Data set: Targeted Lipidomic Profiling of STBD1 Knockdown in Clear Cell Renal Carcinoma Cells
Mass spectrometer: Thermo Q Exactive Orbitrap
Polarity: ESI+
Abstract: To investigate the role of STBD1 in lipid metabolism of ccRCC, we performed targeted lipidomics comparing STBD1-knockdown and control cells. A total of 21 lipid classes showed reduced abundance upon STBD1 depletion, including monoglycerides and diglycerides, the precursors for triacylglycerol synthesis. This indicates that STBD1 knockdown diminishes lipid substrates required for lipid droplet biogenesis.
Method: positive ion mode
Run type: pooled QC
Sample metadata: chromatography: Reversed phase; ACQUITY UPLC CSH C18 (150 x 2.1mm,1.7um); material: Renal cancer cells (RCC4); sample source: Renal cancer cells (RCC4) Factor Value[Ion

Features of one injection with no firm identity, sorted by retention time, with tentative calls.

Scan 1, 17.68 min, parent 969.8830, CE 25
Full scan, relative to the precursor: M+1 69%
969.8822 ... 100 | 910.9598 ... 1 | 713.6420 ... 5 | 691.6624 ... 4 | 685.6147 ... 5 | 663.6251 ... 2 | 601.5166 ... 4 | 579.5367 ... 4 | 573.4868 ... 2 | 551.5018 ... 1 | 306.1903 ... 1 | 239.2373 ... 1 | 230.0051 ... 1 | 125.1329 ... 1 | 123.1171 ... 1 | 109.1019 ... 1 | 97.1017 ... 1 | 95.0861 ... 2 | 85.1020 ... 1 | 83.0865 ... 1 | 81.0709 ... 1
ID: The ion is C61H118NaO6+.
Annotated peaks: 81.0709: C6H9+ | 83.0865: C6H11+ | 85.1020: C6H13+ | 95.0861: C7H11+ | 97.1017: C7H13+ | 109.1019: C8H13+ | 123.1171: C9H15+ | 125.1329: C9H17+ | 239.2373: C16H31O+ | 551.5018: C33H68NaO4+ | 573.4868: C35H66NaO4+ | 685.6147: C43H82NaO4+ | 969.8822: precursor

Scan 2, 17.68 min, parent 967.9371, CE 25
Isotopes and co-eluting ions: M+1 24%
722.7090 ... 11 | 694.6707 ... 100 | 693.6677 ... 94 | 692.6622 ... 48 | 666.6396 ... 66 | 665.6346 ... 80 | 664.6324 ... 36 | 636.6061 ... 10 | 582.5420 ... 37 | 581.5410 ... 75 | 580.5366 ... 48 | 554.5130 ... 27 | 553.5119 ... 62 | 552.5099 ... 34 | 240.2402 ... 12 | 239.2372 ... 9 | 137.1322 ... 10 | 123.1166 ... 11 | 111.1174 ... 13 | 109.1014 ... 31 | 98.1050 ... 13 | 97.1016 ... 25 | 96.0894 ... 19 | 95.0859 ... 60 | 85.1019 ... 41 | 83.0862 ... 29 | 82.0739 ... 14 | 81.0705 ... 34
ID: The ion is C60H123N2O6+. This ion alone may not settle the call.

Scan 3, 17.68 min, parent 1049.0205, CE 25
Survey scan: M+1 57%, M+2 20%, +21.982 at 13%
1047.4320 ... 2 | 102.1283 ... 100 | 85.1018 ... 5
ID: Ion formula probably C67H134NO6+.
Annotated peaks: 85.1018: C6H13+

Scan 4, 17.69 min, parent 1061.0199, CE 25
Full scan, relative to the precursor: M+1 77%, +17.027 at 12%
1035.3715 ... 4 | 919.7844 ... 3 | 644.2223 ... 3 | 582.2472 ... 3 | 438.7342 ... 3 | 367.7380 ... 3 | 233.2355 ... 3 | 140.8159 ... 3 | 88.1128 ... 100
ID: Ion formula probably C68H134NO6+. A better scan would help confirm this.

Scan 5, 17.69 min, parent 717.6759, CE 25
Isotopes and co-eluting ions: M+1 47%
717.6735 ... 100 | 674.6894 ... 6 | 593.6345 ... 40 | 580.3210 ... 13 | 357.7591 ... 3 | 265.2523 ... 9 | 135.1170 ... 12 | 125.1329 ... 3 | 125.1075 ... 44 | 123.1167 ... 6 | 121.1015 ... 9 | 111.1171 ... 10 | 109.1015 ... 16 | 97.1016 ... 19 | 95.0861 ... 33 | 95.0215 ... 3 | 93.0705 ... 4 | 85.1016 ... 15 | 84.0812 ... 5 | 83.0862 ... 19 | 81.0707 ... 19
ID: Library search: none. No formula scored well. Low-mass fragments fit 135.1170 C10H15+, 125.1329 C9H17+, 125.1075 C7H13N2+, 121.1015 C9H13+, 111.1171 C8H15+, 109.1015 C8H13+, 97.1016 C7H13+, 95.0861 C7H11+, 93.0705 C7H9+, 85.1016 C6H13+, 84.0812 C5H10N+, 83.0862 C6H11+, 81.0707 C6H9+.

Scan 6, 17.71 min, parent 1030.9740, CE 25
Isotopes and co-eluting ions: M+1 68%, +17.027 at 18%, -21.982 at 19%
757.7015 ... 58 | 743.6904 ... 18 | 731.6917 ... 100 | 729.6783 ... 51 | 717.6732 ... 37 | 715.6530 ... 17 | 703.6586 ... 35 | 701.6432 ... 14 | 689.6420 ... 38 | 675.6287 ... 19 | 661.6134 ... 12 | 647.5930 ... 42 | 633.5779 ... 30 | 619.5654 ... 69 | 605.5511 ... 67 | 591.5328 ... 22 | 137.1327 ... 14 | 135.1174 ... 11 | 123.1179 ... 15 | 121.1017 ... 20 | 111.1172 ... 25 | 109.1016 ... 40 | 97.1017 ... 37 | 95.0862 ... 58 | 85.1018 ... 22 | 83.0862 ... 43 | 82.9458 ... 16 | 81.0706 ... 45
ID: Ion formula probably C66H128NO6+.

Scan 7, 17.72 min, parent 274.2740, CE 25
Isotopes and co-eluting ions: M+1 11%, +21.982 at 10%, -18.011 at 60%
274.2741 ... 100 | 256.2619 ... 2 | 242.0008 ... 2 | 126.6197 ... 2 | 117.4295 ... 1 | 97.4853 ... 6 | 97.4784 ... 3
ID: Ion formula probably C16H36NO2+. A better scan would help confirm this.

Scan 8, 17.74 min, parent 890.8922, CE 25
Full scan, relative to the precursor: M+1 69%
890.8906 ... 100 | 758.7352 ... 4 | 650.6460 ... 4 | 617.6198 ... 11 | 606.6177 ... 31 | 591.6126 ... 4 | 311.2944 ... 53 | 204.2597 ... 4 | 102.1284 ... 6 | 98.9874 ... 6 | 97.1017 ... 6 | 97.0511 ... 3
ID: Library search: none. No formula scored well. Low-mass fragments fit 102.1284 C6H16N+, 97.1017 C7H13+, 97.0511 C3H5N4+.

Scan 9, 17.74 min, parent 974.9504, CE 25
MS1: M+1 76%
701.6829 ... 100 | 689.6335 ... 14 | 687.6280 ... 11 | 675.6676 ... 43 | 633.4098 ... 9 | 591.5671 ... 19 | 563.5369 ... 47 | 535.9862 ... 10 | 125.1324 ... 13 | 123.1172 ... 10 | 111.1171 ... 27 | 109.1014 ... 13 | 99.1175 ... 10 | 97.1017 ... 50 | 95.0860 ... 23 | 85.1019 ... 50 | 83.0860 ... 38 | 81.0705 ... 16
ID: Likely formula C63H120O5 ([M+NH4]+, ion C63H124NO5+).
Annotated peaks: 81.0705: C6H9+ | 83.0860: C6H11+ | 85.1019: C6H13+ | 95.0860: C7H11+ | 97.1017: C7H13+ | 99.1175: C7H15+ | 109.1014: C8H13+ | 111.1171: C8H15+ | 123.1172: C9H15+ | 125.1324: C9H17+ | 675.6676: C45H87O3+ | 689.6335: C44H83NO4+• | 701.6829: C47H89O3+

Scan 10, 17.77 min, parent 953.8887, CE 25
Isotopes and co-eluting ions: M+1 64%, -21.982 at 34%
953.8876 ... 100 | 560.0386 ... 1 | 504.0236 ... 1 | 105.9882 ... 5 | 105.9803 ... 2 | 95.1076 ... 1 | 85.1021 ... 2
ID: Ion formula probably C61H118NaO5+. This ion alone may not settle the call.

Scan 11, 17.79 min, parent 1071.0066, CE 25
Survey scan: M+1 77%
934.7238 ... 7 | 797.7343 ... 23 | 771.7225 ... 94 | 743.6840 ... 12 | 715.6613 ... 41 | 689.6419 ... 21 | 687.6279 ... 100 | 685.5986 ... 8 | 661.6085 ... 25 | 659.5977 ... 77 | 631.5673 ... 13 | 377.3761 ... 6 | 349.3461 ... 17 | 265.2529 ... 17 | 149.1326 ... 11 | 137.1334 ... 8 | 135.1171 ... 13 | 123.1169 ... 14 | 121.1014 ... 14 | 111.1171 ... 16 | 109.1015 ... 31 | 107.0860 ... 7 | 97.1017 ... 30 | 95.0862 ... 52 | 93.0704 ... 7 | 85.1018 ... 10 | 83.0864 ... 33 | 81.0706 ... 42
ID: The ion is C69H132NO6+.

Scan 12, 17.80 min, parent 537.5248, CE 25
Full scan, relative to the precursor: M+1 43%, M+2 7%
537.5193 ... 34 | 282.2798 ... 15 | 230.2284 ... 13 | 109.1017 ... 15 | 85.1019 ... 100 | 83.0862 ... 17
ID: Ion formula probably C35H69O3+. A better scan would help confirm this.
Annotated peaks: 83.0862: C6H11+ | 85.1019: C6H13+ | 109.1017: C8H13+

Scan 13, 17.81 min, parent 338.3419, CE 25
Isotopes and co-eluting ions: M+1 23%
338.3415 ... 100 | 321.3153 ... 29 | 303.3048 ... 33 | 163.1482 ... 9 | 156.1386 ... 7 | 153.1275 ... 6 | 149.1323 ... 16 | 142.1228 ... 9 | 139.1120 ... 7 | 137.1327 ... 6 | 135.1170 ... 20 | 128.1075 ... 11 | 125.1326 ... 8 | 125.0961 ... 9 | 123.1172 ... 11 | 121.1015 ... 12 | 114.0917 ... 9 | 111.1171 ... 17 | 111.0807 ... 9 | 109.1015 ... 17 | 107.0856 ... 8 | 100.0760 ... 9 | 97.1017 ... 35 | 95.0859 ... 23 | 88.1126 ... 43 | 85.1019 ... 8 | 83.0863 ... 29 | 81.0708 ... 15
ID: Likely formula C22H43NO ([M+H]+, ion C22H44NO+).
Annotated peaks: 81.0708: C6H9+ | 83.0863: C6H11+ | 85.1019: C6H13+ | 88.1126: C5H14N+ | 95.0859: C7H11+ | 97.1017: C7H13+ | 100.0760: C5H10NO+ | 107.0856: C8H11+ | 109.1015: C8H13+ | 111.0807: C7H11O+ | 111.1171: C8H15+ | 114.0917: C6H12NO+ | 121.1015: C9H13+ | 123.1172: C9H15+ | 125.0961: C8H13O+ | 125.1326: C9H17+ | 128.1075: C7H14NO+ | 135.1170: C10H15+ | 137.1327: C10H17+ | 139.1120: C9H15O+ | 142.1228: C8H16NO+ | 149.1323: C11H17+ | 153.1275: C10H17O+ | 156.1386: C9H18NO+ | 163.1482: C12H19+ | 338.3415: precursor

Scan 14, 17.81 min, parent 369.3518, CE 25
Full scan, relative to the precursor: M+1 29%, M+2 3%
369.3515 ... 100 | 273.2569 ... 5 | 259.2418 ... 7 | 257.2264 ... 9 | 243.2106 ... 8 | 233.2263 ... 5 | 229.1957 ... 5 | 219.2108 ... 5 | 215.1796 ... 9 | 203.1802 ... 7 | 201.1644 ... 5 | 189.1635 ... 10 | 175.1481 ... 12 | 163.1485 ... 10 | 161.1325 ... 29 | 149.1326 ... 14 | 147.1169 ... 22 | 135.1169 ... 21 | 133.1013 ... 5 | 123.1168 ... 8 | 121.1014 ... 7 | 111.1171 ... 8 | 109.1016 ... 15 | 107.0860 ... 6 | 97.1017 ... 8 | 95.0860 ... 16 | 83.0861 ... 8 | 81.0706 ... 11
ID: Tentatively 5-beta-cholestan-3-beta,6-beta-diol, CC(C)CCCC(C)C1CCC2C3CC(O)C4CC(O)CCC4(C)C3CCC12C or a related isomer (C27H48O2, [M+H-2H2O]+).
Annotated peaks: 81.0706: C6H9+ | 83.0861: C6H11+ | 95.0860: C7H11+ | 97.1017: C7H13+ | 107.0860: C8H11+ | 109.1016: C8H13+ | 111.1171: C8H15+ | 121.1014: C9H13+ | 123.1168: C9H15+ | 133.1013: C10H13+ | 135.1169: C10H15+ | 147.1169: C11H15+ | 149.1326: C11H17+ | 161.1325: C12H17+ | 163.1485: C12H19+ | 175.1481: C13H19+ | 201.1644: C15H21+ | 203.1802: C15H23+ | 215.1796: C16H23+ | 219.2108: C16H27+ | 229.1957: C17H25+ | 369.3515: precursor
Structure candidates, most likely first: Cholesterol, CC(C)CCCC(C)C1CCC2C3CC=C4CC(O)CCC4(C)C3CCC12C as [M+H-H2O]+ 0.30 | 5-beta-cholestan-3-beta,6-beta-diol, CC(C)CCCC(C)C1CCC2C3CC(O)C4CC(O)CCC4(C)C3CCC12C as [M+H-2H2O]+ 0.05 | other 0.65

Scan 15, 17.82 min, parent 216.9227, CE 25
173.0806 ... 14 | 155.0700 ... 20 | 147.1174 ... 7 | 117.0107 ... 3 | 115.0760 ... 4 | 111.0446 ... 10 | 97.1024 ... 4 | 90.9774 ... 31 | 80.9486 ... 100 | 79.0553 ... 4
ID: Probably not a sample metabolite as such: salt cluster ion, C2H2O4ClNa4+.
